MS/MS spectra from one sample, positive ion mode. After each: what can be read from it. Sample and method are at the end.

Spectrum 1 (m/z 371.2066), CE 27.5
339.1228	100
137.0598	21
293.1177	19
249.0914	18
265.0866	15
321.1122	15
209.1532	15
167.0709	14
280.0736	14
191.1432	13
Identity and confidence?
Mass differences fit C6H10O5 to 209.1532, C6H12O6 to 191.1432. Peaks explained: 209.1532 C13H21O2+, 191.1432 C13H19O+, 167.0709 C9H11O3+, 137.0598 C8H9O2+. Likely formula C19H30O7 ([M+H]+, ion C19H31O7+). Much of the strong signal is not assigned to this ion.

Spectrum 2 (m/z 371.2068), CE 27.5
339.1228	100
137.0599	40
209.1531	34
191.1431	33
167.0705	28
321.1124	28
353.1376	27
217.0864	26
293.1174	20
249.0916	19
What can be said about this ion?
Mass differences fit C6H10O5 to 209.1531, C6H12O6 to 191.1431. Likely formula C19H30O7 ([M+H]+, ion C19H31O7+).

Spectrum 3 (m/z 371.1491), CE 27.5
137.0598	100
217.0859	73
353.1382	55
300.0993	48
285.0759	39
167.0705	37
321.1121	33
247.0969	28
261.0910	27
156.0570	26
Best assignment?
Mass differences fit H2O to 353.1382. [M+H-H2O]+ of C21H24O7; best candidate, uncertain: Medioresil, COc1cc(C2OCC3C(c4cc(OC)c(O)c(OC)c4)OCC23)ccc1O.
Chance of each structure for C21H24O7 [M+H-H2O]+: Medioresil, COc1cc(C2OCC3C(c4cc(OC)c(O)c(OC)c4)OCC23)ccc1O 0.53 | other 0.47

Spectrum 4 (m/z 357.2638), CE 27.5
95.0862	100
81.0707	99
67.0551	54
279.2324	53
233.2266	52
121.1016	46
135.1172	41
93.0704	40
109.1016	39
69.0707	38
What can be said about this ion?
Peaks explained: 95.0862 C7H11+, 81.0707 C6H9+, 67.0551 C5H7+. Likely formula C20H36O5 ([M+H]+, ion C20H37O5+).

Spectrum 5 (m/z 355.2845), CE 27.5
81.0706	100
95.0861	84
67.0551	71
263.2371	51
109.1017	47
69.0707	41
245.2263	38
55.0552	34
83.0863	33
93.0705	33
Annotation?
Likely formula C21H38O4 ([M+H]+, ion C21H39O4+).

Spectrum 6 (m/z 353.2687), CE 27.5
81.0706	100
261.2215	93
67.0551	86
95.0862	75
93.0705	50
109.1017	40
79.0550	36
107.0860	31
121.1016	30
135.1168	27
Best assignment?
Tentatively the lipid MG 18:3 (C21H36O4, [M+H]+).

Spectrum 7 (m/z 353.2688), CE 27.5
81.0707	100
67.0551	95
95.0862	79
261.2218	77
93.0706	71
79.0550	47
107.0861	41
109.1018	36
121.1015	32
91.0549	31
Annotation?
Tentatively the lipid MG 18:3 (C21H36O4, [M+H]+).

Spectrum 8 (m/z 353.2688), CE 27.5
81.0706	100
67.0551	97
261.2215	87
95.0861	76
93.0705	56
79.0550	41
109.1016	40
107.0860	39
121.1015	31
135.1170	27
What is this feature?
Tentatively the lipid MG 18:3 (C21H36O4, [M+H]+).

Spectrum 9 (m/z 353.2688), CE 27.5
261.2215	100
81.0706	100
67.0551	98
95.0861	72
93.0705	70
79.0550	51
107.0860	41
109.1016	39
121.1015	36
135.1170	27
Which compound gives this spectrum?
Tentatively the lipid MG 18:3 (C21H36O4, [M+H]+).

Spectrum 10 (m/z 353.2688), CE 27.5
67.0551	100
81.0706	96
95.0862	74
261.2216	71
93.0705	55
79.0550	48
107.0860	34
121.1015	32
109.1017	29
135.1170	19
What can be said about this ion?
Tentatively the lipid MG 18:3 (C21H36O4, [M+H]+).

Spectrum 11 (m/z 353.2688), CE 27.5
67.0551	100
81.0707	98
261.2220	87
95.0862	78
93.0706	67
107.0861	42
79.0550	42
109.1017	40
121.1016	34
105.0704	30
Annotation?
Tentatively the lipid MG 18:3 (C21H36O4, [M+H]+).

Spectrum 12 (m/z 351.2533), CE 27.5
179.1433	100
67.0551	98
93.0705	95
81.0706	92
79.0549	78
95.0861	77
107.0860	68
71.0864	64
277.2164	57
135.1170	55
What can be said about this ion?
Fragments with one fitting formula: 135.1170 C10H15+, 107.0860 C8H11+, 95.0861 C7H11+, 93.0705 C7H9+, 81.0706 C6H9+. Formula: undetermined. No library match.

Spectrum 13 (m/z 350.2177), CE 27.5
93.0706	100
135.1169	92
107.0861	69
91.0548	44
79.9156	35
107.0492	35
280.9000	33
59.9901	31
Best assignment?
Best ion formula, uncertain: C16H32NO7+.
Chance of each structure for C16H28O7 [M+NH4]+: CC(C)C1(OC2OC(CO)C(O)C(O)C2O)CC=C(CO)CC1 0.14 | p-Menth-1-ene-4,6-diol 4-glucoside, CC1=CCC(OC2OC(CO)C(O)C(O)C2O)(C(C)C)CC1O 0.06 | CC(C)C1=CC(O)C(C)(OC2OC(CO)C(O)C(O)C2O)CC1 0.06 | CC(C)C1=CC(C)(OC2OC(CO)C(O)C(O)C2O)C(O)CC1 0.05 | CC(C)C1=CCC(C)(OC2OC(CO)C(O)C(O)C2O)C(O)C1 0.04 | other 0.65

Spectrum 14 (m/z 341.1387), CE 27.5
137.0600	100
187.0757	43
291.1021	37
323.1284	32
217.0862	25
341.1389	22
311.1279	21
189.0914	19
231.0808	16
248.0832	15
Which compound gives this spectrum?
Mass differences fit H2O to 323.1284, CH2O to 311.1279. [M+H-H2O]+ of C20H22O6, probably pinoresinol, COc1cc(C2OCC3C(c4ccc(O)c(OC)c4)OCC23)ccc1O.
Chance of each structure for C20H22O6 [M+H-H2O]+: pinoresinol, COc1cc(C2OCC3C(c4ccc(O)c(OC)c4)OCC23)ccc1O 0.71 | COc1cc(C2c3cc(O)c(OC)cc3CC3C(O)OCC23)ccc1O 0.08 | COc1cc(C2c3cc(O)c(OC)cc3C(O)C3COCC23)ccc1O 0.07 | other 0.14

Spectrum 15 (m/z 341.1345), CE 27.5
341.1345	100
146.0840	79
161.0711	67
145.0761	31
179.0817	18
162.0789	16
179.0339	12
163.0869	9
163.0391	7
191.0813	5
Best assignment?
Mass differences fit C6H10O5 to 179.0817, C6H12O6 to 161.0711. Best ion formula, uncertain: C15H21N2O7+.

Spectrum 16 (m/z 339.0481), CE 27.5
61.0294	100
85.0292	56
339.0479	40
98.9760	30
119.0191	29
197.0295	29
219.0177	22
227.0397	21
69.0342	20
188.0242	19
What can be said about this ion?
Formula: undetermined. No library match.

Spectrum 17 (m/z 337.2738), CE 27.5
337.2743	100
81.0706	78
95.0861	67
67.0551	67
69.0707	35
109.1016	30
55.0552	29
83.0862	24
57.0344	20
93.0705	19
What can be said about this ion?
Peaks explained: 95.0861 C7H11+, 81.0706 C6H9+, 67.0551 C5H7+. Probably MG 18:2, C21H38O4, as [M+H-H2O]+.

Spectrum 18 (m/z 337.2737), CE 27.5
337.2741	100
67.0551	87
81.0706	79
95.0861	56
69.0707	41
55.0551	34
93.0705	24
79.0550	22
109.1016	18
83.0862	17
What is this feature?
Fragments: 95.0861 C7H11+, 81.0706 C6H9+, 67.0551 C5H7+. Probably MG 18:2, C21H38O4, as [M+H-H2O]+.

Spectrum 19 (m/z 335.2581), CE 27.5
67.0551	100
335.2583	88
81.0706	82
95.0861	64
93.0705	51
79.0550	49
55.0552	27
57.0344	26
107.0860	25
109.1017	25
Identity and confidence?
Tentatively the lipid MG 18:3 (C21H36O4, [M+H-H2O]+).

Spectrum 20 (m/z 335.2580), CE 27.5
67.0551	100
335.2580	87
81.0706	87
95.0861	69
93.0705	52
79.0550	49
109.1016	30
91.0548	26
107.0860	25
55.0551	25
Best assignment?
Assigned ions: 109.1016 C8H13+, 95.0861 C7H11+, 93.0705 C7H9+, 81.0706 C6H9+, 79.0550 C6H7+, 67.0551 C5H7+. Tentatively the lipid MG 18:3 (C21H36O4, [M+H-H2O]+).

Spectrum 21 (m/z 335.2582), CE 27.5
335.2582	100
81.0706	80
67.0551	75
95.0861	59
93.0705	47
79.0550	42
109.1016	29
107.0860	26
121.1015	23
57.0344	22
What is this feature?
Fragment formulas: 95.0861 C7H11+, 81.0706 C6H9+, 67.0551 C5H7+. Tentatively the lipid MG 18:3 (C21H36O4, [M+H-H2O]+).

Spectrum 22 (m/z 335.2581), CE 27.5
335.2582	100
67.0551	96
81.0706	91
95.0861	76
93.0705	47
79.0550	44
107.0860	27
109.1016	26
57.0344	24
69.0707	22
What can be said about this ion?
Fragments: 81.0706 C6H9+, 67.0551 C5H7+. Tentatively the lipid MG 18:3 (C21H36O4, [M+H-H2O]+).

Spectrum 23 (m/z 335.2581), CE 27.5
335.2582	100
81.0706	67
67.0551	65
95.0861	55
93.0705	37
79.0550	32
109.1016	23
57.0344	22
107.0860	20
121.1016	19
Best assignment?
Peaks explained: 81.0706 C6H9+, 67.0551 C5H7+. Tentatively the lipid MG 18:3 (C21H36O4, [M+H-H2O]+).

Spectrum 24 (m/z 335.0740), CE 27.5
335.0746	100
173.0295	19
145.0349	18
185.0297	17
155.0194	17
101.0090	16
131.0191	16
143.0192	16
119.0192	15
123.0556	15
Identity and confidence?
Fragments with one fitting formula: 123.0556 C6H7N2O+. Formula: undetermined. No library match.

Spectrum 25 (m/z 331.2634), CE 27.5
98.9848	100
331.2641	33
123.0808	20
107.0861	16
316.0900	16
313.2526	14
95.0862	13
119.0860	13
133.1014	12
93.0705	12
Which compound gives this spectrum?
Mass differences fit H2O to 313.2526. Likely formula C22H34O2 ([M+H]+, ion C22H35O2+).

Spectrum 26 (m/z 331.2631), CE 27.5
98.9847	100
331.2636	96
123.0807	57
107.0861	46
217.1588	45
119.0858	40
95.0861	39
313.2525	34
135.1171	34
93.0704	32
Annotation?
Mass differences fit H2O to 313.2525. Likely formula C22H34O2 ([M+H]+, ion C22H35O2+).

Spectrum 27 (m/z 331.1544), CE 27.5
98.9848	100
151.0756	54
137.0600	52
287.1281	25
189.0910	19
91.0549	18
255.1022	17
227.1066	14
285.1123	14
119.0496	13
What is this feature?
Mass differences fit C2H6O to 285.1123. Main product ions: 151.0756 C9H11O2+, 137.0600 C8H9O2+. Likely formula C19H22O5 ([M+H]+, ion C19H23O5+).

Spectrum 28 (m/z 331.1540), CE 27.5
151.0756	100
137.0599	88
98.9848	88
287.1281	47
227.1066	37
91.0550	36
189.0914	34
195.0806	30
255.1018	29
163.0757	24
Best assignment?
Likely formula C19H22O5 ([M+H]+, ion C19H23O5+).

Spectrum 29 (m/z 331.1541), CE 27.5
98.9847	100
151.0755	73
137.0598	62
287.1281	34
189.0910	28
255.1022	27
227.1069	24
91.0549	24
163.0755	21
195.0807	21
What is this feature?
Likely formula C19H22O5 ([M+H]+, ion C19H23O5+).

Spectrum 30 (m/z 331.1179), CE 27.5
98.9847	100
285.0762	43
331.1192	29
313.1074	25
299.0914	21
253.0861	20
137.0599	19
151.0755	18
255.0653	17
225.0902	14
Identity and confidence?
Mass differences fit H2O to 313.1074, CH4O to 299.0914, C2H6O to 285.0762. Assigned ions: 313.1074 C18H17O5+, 299.0914 C17H15O5+, 285.0762 C16H13O5+, 253.0861 C16H13O3+, 151.0755 C9H11O2+, 137.0599 C8H9O2+. The ion is C18H19O6+.

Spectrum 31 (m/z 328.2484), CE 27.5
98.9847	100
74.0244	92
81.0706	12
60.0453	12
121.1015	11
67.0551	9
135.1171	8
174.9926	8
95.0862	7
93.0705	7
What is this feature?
Peaks explained: 135.1171 C10H15+, 121.1015 C9H13+, 81.0706 C6H9+, 74.0244 C2H4NO2+, 67.0551 C5H7+, 60.0453 C2H6NO+. Likely formula C18H33NO4 ([M+H]+, ion C18H34NO4+).

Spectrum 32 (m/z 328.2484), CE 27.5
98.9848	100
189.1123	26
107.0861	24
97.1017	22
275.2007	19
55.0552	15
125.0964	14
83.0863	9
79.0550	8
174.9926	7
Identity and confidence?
Fragment formulas: 275.2007 C18H27O2+, 189.1123 C9H17O4+, 125.0964 C8H13O+, 107.0861 C8H11+, 97.1017 C7H13+, 55.0552 C4H7+. The ion is C18H34NO4+.

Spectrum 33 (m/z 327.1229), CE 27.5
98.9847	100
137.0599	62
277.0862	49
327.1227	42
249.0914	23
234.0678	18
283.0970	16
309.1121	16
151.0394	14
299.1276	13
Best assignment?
Mass differences fit H2O to 309.1121, CO to 299.1276. The ion is C19H19O5+.

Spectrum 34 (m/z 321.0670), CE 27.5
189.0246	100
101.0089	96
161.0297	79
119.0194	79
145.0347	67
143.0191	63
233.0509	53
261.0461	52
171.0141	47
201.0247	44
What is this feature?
Mass differences fit C2H4O2 to 261.0461, C5H8O4 to 189.0246, C6H8O6 to 145.0347. Formula: undetermined. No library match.

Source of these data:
Source given for the study: Rosa multiflora
Mass spectrometer: Q Exactive
Data set: Reference metabolome of Rosa multiflora, several tissues, redundant spectra removed
